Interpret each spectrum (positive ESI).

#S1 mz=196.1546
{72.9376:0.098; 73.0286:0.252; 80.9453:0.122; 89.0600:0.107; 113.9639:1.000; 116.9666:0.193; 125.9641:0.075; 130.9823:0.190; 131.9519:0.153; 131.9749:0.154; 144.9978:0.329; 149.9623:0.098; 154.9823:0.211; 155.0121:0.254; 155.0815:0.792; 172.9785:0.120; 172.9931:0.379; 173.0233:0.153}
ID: Best ion formula, uncertain: C8H22NO4+. The call may need more than this one scan. Much of the strong signal is not assigned to this ion. It comes off at 56 s.

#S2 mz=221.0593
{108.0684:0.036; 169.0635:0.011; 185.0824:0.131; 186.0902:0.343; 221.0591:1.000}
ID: Ion C10H10ClN4+, likely [M+H]+ of C10H9ClN4; structure open. It comes off at 68 s.
Chance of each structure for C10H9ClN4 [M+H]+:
  0.22 4-N-(6-chloropyridazin-3-yl)benzene-1,4-diamine, Nc1ccc(Nc2ccc(Cl)nn2)cc1
  0.03 Nc1ccc(Nc2nccc(Cl)n2)cc1 (in silico)
  0.75 none of these
Peak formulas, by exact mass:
  m/z 221.0591 C10H10ClN4+ (precursor)
  m/z 186.0902 C10H10N4+•
  m/z 185.0824 C10H9N4+ loss of HCl
  m/z 108.0684 C6H8N2+•

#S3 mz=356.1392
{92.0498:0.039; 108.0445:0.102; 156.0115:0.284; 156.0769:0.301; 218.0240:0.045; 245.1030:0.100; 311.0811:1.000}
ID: Precursor loses C2H7N to 311.0811. No confident formula. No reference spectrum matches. It comes off at 397 s.

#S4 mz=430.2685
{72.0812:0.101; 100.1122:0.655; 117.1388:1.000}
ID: No confident formula. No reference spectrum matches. It comes off at 601 s.

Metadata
MS platform: Q Exactive
Preparation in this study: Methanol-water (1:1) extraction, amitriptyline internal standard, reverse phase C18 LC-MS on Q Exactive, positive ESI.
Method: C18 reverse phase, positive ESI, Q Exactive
Run type: pooled QC
Study: Bacteroides thetaiotaomicron
Repository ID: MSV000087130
